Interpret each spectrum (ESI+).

{"id": 1, "precursor_mz": 216.0980, "z": "1+", "MZ": [86.0966, 102.0551, 84.0445, 157.0261, 70.0655, 72.0812, 188.9244, 87.0554, 157.0610, 74.0602, 187.1438, 84.0810, 126.0553, 171.0767, 129.1024, 98.0241, 60.0449, 58.0657, 101.0710, 124.1117, 87.1002, 193.0725, 216.0985, 142.1231, 121.0288, 108.0646, 84.9598, 101.9713], "i": [100, 47, 35, 31, 27, 27, 26, 19, 18, 18, 16, 9, 7, 7, 6, 6, 6, 6, 6, 5, 5, 5, 5, 5, 5, 4, 4, 4], "label": ["C5H12N+ loss of C3H2N2O4", "C4H8NO2+ loss of C4H6N2O2", "C4H6NO+ loss of C4H8N2O3", "", "C4H8N+ loss of C4H6N2O4", "C4H10N+ loss of C4H4N2O4", "", "C3H7N2O+ loss of C5H7NO3", "C6H9N2O3+ loss of C2H5NO", "C3H8NO+ loss of C5H6N2O3", "", "C5H10N+ loss of C3H4N2O4", "C6H8NO2+ loss of C2H6N2O2", "C7H11N2O3+ loss of CH3NO", "", "C4H4NO2+ loss of C4H10N2O2", "C2H6NO+ loss of C6H8N2O3", "C3H8N+ loss of C5H6N2O4", "C4H9N2O+ loss of C4H5NO3", "", "", "", "precursor", "", "C7H5O2+ loss of CH9N3O2", "", "", ""]}
Assignment: C8H14N3O4+; most likely C8H13N3O4 as [M+H]+. No structure assigned. Class: Carboxylic acids and derivatives. Eluted at 86 s.

{"id": 2, "precursor_mz": 259.1400, "z": "1+", "MZ": [86.0966, 84.0810, 129.1024, 147.1128, 130.0864, 72.0811, 175.1192, 70.0656, 84.0444, 120.0810, 202.9123, 158.0928, 175.0868, 196.1703, 231.1498, 91.0543, 116.0706, 197.1283, 129.0661, 128.1071], "i": [100, 87, 65, 62, 51, 29, 20, 19, 16, 14, 11, 10, 9, 9, 8, 8, 8, 8, 6, 6], "label": ["C5H12N+ loss of C5H7N3O4", "C5H10N+ loss of C5H9N3O4", "", "C6H15N2O2+ loss of C4H4N2O2", "C6H12NO2+ loss of C4H7N3O2", "C4H10N+ loss of C6H9N3O4", "C6H15N4O2+ loss of C4H4O2", "C4H8N+ loss of C6H11N3O4", "C4H6NO+ loss of C6H13N3O3", "C8H10N+ loss of C2H9N3O4", "", "C6H12N3O2+ loss of C4H7NO2", "", "", "", "C7H7+ loss of C3H12N4O4", "C5H10NO2+ loss of C5H9N3O2", "", "C5H9N2O2+ loss of C5H10N2O2", "C7H14NO+ loss of C3H5N3O3"]}
Assignment: Ion formula probably C10H19N4O4+. The call may need more than this one scan. Eluted at 66 s.

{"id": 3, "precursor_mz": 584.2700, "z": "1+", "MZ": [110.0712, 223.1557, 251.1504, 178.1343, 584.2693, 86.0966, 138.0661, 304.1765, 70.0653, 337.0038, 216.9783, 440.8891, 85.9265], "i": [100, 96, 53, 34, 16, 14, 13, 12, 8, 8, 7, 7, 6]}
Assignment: By mass alone: 138.0661 C6H8N3O+, 110.0712 C5H8N3+, 86.0966 C5H12N+, 70.0653 C4H8N+. No formula scored well. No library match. Eluted at 32 s.

{"id": 4, "precursor_mz": 508.2609, "z": "1+", "MZ": [86.0966, 284.1600, 207.0980, 171.0769, 189.0872, 215.1400, 74.0605, 187.1444, 84.0811], "i": [100, 16, 14, 12, 6, 5, 4, 4, 4], "label": ["C5H12N+", "C13H22N3O4+", "C7H15N2O5+", "C7H11N2O3+", "C7H13N2O4+", "C10H19N2O3+", "C3H8NO+", "C9H19N2O2+", "C5H10N+"]}
Assignment: C20H38N5O10+; most likely C20H37N5O10 as [M+H]+. No structure assigned. Eluted at 51 s.

{"id": 5, "precursor_mz": 574.1300, "z": "1+", "MZ": [136.0619, 97.0284, 112.0508, 348.0707, 227.0663, 86.0965, 84.0811], "i": [100, 23, 14, 5, 4, 4, 4], "label": ["C5H6N5+", "C5H5O2+", "C4H6N3O+", "", "", "C5H12N+", "C5H10N+"]}
Assignment: C19H25N7O12P+; most likely C19H24N7O12P as [M+H]+. No structure assigned. Eluted at 55 s.
Chance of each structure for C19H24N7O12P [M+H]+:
- Nc1ncnc2c1ncn2C1OC(CO)C(OP(=O)(O)OCC2OC(n3ccc(=O)[nH]c3=O)C(O)C2O)C1O: 0.25
- Uridylyladenosine, Nc1ncnc2c1ncn2C1OC(COP(=O)(O)OC2C(CO)OC(n3ccc(=O)[nH]c3=O)C2O)C(O)C1O: 0.17
- something else: 0.58

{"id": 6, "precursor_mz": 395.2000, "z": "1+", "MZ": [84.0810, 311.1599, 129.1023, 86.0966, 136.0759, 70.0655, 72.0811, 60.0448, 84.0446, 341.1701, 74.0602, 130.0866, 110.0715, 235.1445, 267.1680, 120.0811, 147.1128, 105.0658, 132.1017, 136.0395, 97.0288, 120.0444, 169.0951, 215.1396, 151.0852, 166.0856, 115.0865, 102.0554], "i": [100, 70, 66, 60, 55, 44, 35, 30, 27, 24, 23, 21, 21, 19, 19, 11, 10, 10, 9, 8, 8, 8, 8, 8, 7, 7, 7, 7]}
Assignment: By mass alone: 147.1128 C6H15N2O2+, 136.0759 C8H10NO+, 132.1017 C6H14NO2+, 130.0866 C6H12NO2+, 120.0811 C8H10N+, 115.0865 C5H11N2O+, 110.0715 C5H8N3+, 105.0658 C3H9N2O2+, 102.0554 C4H8NO2+, 97.0288 C5H5O2+, 86.0966 C5H12N+, 84.0810 C5H10N+, 84.0446 C4H6NO+, 74.0602 C3H8NO+, 72.0811 C4H10N+, 70.0655 C4H8N+, 60.0448 C2H6NO+. No formula scored well. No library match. Eluted at 51 s.

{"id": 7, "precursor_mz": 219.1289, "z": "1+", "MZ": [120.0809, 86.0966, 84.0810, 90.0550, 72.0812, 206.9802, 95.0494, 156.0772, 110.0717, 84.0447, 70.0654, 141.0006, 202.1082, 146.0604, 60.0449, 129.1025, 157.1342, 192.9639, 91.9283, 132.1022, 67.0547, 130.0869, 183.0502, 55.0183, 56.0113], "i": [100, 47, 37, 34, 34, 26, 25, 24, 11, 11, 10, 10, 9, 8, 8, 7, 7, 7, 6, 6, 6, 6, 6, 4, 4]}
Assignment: By mass alone: 157.1342 C8H17N2O+, 86.0966 C5H12N+, 84.0810 C5H10N+, 84.0447 C4H6NO+, 72.0812 C4H10N+, 70.0654 C4H8N+, 60.0449 C2H6NO+. No formula scored well. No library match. Eluted at 80 s.

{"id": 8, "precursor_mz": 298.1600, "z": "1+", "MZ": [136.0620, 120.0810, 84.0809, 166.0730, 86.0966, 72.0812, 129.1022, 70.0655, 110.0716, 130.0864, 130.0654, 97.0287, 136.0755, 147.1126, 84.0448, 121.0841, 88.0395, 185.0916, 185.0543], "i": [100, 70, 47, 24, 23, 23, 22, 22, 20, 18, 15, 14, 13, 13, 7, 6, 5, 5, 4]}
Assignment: By mass alone: 147.1126 C6H15N2O2+, 136.0755 C8H10NO+, 130.0864 C6H12NO2+, 120.0810 C8H10N+, 110.0716 C5H8N3+, 97.0287 C5H5O2+, 86.0966 C5H12N+, 84.0809 C5H10N+, 84.0448 C4H6NO+, 72.0812 C4H10N+, 70.0655 C4H8N+. No formula scored well. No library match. Eluted at 59 s.

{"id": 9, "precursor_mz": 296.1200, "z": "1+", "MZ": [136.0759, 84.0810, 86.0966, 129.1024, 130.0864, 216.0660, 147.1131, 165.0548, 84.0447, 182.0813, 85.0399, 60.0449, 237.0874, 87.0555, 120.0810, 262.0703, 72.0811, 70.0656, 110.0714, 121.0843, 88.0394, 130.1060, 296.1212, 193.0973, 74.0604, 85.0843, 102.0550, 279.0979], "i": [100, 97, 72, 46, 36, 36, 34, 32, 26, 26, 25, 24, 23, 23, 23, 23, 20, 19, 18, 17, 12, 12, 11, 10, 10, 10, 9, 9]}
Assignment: By mass alone: 147.1131 C6H15N2O2+, 136.0759 C8H10NO+, 130.0864 C6H12NO2+, 110.0714 C5H8N3+, 102.0550 C4H8NO2+, 88.0394 C3H6NO2+, 87.0555 C3H7N2O+, 86.0966 C5H12N+, 85.0399 C3H5N2O+, 84.0810 C5H10N+, 84.0447 C4H6NO+, 74.0604 C3H8NO+, 72.0811 C4H10N+, 70.0656 C4H8N+, 60.0449 C2H6NO+. Candidate ion formulas, none certain: C8H18N5O7+, score 0.12. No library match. Eluted at 30 s.

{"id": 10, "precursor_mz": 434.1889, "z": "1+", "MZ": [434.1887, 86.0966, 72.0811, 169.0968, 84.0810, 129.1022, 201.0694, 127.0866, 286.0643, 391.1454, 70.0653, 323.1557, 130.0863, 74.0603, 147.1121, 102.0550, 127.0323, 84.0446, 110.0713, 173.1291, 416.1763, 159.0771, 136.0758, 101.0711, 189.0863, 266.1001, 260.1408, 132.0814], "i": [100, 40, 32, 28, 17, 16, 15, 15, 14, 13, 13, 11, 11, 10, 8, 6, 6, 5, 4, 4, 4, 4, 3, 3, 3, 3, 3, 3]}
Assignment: By mass alone: 173.1291 C8H17N2O2+, 159.0771 C6H11N2O3+, 136.0758 C8H10NO+, 132.0814 C9H10N+, 130.0863 C6H12NO2+, 127.0866 C6H11N2O+, 110.0713 C5H8N3+, 102.0550 C4H8NO2+, 101.0711 C4H9N2O+, 86.0966 C5H12N+, 84.0810 C5H10N+, 84.0446 C4H6NO+, 74.0603 C3H8NO+, 72.0811 C4H10N+, 70.0653 C4H8N+. No formula scored well. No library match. Eluted at 49 s.

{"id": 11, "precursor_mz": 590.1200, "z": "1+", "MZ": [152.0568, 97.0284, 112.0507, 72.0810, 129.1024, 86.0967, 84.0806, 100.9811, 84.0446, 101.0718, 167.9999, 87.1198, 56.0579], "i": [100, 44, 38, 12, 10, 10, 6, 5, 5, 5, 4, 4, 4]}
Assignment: By mass alone: 112.0507 C4H6N3O+, 97.0284 C5H5O2+, 86.0967 C5H12N+, 84.0806 C5H10N+, 72.0810 C4H10N+. No formula scored well. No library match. Eluted at 53 s.

{"id": 12, "precursor_mz": 246.1811, "z": "1+", "MZ": [147.1130, 129.1023, 72.0811, 84.0810, 130.0864, 86.0966, 246.1813, 132.1021, 88.0394, 201.1236, 141.1020, 70.0654, 212.0923, 87.0556, 84.0445, 187.1078, 166.0868, 120.0811, 229.1553, 228.1710, 101.1074], "i": [100, 83, 72, 70, 63, 48, 43, 26, 13, 12, 11, 9, 9, 8, 7, 7, 7, 7, 6, 6, 5], "label": ["C6H15N2O2+ loss of C5H9NO", "", "C4H10N+ loss of C7H14N2O3", "C5H10N+ loss of C6H14N2O3", "C6H12NO2+ loss of C5H12N2O", "C5H12N+ loss of C6H12N2O3", "precursor", "C6H14NO2+ loss of C5H10N2O", "C3H6NO2+ loss of C8H18N2O", "C9H17N2O3+ loss of C2H7N", "C7H13N2O+ loss of C4H11NO2", "C4H8N+ loss of C7H16N2O3", "", "C3H7N2O+ loss of C8H17NO2", "C4H6NO+ loss of C7H18N2O2", "C8H15N2O3+ loss of C3H9N", "", "C8H10N+ loss of C3H14N2O3", "C11H21N2O3+ loss of NH3", "C11H22N3O2+ loss of H2O", "C5H13N2+ loss of C6H11NO3"]}
Assignment: Tentatively Valyllysine, CC(C)C(N)C(=O)NC(CCCCN)C(=O)O or a related isomer (C11H23N3O3, [M+H]+). Class: Carboxylic acids and derivatives. Eluted at 65 s.
Chance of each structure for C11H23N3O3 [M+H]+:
- Valyllysine, CC(C)C(N)C(=O)NC(CCCCN)C(=O)O: 0.59
- something else: 0.41

{"id": 13, "precursor_mz": 464.2500, "z": "1+", "MZ": [464.2528, 129.1020, 70.0655, 84.0810, 104.0530, 244.1659, 147.1132, 86.0966, 72.0811, 130.0863, 301.1865, 127.0867, 84.0447, 136.0616, 110.0715, 56.0500, 226.1556, 173.1291, 159.1134, 91.9290, 101.0711, 102.0552, 278.1527, 136.0760, 60.0449, 159.0768, 83.0606, 257.2608], "i": [100, 76, 71, 71, 49, 43, 41, 36, 32, 29, 26, 16, 14, 13, 12, 12, 12, 10, 10, 9, 8, 8, 8, 8, 7, 7, 7, 7], "label": ["precursor", "", "C4H8N+", "C5H10N+", "", "C11H22N3O3+", "C6H15N2O2+", "C5H12N+", "C4H10N+", "C6H12NO2+", "C13H25N4O4+ loss of C9H9NO2", "C6H11N2O+", "C4H6NO+", "C5H6N5+", "C5H8N3+", "C3H6N+", "C11H20N3O2+", "C8H17N2O2+", "C7H15N2O2+", "", "C4H9N2O+", "C4H8NO2+", "", "C8H10NO+", "C2H6NO+", "C6H11N2O3+", "C4H7N2+", ""]}
Assignment: Ion formula probably C22H34N5O6+. Eluted at 33 s.

{"id": 14, "precursor_mz": 187.1441, "z": "1+", "MZ": [86.0966, 72.0812, 70.0655, 84.0810, 144.9975, 101.0711, 172.9926, 142.1227, 130.9825, 84.0447, 130.0864, 159.1133, 116.9663, 129.1022, 87.0998, 74.0603, 172.9527, 170.0604, 141.0659, 147.1127, 56.0499, 88.0217, 58.0656, 114.0913, 102.0551, 87.0555, 187.1442, 144.0133], "i": [100, 43, 40, 37, 34, 28, 24, 21, 21, 19, 18, 17, 16, 16, 14, 14, 13, 13, 13, 12, 11, 11, 7, 6, 6, 5, 5, 5], "label": ["C5H12N+ loss of C4H7NO2", "C4H10N+ loss of C5H9NO2", "C4H8N+ loss of C5H11NO2", "C5H10N+ loss of C4H9NO2", "", "C4H9N2O+ loss of C5H10O", "", "C8H16NO+ loss of CH3NO", "", "C4H6NO+ loss of C5H13NO", "C6H12NO2+ loss of C3H7N", "C7H15N2O2+ loss of C2H4", "", "", "", "C3H8NO+ loss of C6H11NO", "", "", "", "C6H15N2O2+ loss of C3H4", "C3H6N+ loss of C6H13NO2", "", "C3H8N+ loss of C6H11NO2", "C6H12NO+ loss of C3H7NO", "C4H8NO2+ loss of C5H11N", "C3H7N2O+ loss of C6H12O", "precursor", ""]}
Assignment: Ion formula probably C9H19N2O2+. Eluted at 68 s.

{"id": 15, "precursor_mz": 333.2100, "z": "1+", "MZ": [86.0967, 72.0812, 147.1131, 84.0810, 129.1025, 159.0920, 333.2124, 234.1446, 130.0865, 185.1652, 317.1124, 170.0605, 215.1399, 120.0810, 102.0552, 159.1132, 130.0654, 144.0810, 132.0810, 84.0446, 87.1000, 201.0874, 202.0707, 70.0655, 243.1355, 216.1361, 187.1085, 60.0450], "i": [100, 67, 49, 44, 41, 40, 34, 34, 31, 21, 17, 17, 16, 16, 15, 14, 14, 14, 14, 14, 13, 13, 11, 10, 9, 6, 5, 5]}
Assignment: By mass alone: 159.0920 C10H11N2+, 147.1131 C6H15N2O2+, 144.0810 C10H10N+, 132.0810 C9H10N+, 130.0865 C6H12NO2+, 130.0654 C9H8N+, 120.0810 C8H10N+, 102.0552 C4H8NO2+, 86.0967 C5H12N+, 84.0810 C5H10N+, 84.0446 C4H6NO+, 72.0812 C4H10N+, 70.0655 C4H8N+, 60.0450 C2H6NO+. No formula scored well. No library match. Eluted at 90 s.

{"id": 16, "precursor_mz": 448.2400, "z": "1+", "MZ": [86.0966, 72.0811, 217.0825, 185.1657, 84.0810, 112.0506, 152.0571, 147.1130, 187.1445, 129.1026, 87.0556, 84.0445, 130.0865, 102.0550, 70.0655, 143.1174, 74.0062, 106.0501, 187.0707, 88.0397, 261.1444, 213.1601, 215.1399, 426.2426, 235.0917, 186.1680, 127.0866], "i": [100, 43, 26, 26, 24, 23, 19, 16, 14, 14, 12, 8, 7, 7, 7, 6, 6, 6, 6, 6, 5, 5, 5, 5, 5, 4, 4], "label": ["C5H12N+", "C4H10N+", "C8H13N2O5+", "C10H21N2O+", "C5H10N+", "C4H6N3O+", "C5H6N5O+", "C6H15N2O2+", "C9H19N2O2+", "", "C3H7N2O+", "C4H6NO+", "C6H12NO2+", "C4H8NO2+", "C4H8N+", "C7H15N2O+", "", "C3H8NO3+", "C7H11N2O4+", "C3H6NO2+", "C11H21N2O5+ loss of C7H13N3O3", "C11H21N2O2+", "C10H19N2O3+", "", "", "", "C6H11N2O+"]}
Assignment: Ion formula probably C18H34N5O8+. This ion alone may not settle the call. Eluted at 80 s.

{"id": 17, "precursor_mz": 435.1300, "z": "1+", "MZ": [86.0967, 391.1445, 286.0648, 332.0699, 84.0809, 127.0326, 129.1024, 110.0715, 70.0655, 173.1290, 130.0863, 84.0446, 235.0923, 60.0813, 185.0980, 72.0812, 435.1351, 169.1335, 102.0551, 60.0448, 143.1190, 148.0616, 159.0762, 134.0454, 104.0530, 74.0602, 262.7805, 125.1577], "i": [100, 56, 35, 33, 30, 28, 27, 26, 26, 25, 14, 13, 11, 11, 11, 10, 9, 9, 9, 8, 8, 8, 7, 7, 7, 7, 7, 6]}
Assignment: By mass alone: 173.1290 C8H17N2O2+, 169.1335 C9H17N2O+, 159.0762 C6H11N2O3+, 148.0616 C6H6N5+, 130.0863 C6H12NO2+, 110.0715 C5H8N3+, 102.0551 C4H8NO2+, 86.0967 C5H12N+, 84.0809 C5H10N+, 84.0446 C4H6NO+, 74.0602 C3H8NO+, 72.0812 C4H10N+, 70.0655 C4H8N+, 60.0813 C3H10N+, 60.0448 C2H6NO+. No formula scored well. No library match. Eluted at 66 s.

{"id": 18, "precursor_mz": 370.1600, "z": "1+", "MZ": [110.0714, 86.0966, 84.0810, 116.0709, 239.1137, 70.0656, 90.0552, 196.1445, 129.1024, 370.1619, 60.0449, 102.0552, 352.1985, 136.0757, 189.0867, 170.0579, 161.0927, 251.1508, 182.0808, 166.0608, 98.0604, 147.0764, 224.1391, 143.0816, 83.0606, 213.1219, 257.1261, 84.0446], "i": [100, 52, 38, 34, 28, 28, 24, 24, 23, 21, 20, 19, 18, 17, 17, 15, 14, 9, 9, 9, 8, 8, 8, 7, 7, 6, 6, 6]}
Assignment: By mass alone: 166.0608 C7H8N3O2+, 161.0927 C6H13N2O3+, 147.0764 C5H11N2O3+, 143.0816 C6H11N2O2+, 136.0757 C8H10NO+, 116.0709 C5H10NO2+, 110.0714 C5H8N3+, 102.0552 C4H8NO2+, 98.0604 C5H8NO+, 90.0552 C3H8NO2+, 86.0966 C5H12N+, 84.0810 C5H10N+, 84.0446 C4H6NO+, 83.0606 C4H7N2+, 70.0656 C4H8N+, 60.0449 C2H6NO+. No formula scored well. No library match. Eluted at 46 s.

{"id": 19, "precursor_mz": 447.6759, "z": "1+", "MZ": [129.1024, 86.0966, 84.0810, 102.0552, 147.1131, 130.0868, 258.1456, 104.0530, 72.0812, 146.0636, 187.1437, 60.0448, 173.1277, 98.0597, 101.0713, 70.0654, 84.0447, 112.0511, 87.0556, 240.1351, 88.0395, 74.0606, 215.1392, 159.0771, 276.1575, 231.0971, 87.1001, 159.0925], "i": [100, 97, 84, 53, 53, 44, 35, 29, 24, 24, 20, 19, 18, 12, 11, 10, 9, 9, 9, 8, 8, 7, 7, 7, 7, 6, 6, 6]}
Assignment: By mass alone: 159.0771 C6H11N2O3+, 147.1131 C6H15N2O2+, 130.0868 C6H12NO2+, 112.0511 C4H6N3O+, 102.0552 C4H8NO2+, 101.0713 C4H9N2O+, 98.0597 C5H8NO+, 88.0395 C3H6NO2+, 87.0556 C3H7N2O+, 86.0966 C5H12N+, 84.0810 C5H10N+, 84.0447 C4H6NO+, 74.0606 C3H8NO+, 72.0812 C4H10N+, 70.0654 C4H8N+, 60.0448 C2H6NO+. No formula scored well. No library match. Eluted at 58 s.

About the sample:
Organism or sample type: Mus musculus
Acquired on: Q Exactive
Method: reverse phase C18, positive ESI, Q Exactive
Extract: methanol-water (1:1)
Material: caecum
Project: ABX 3D Mouse Plates 1-16
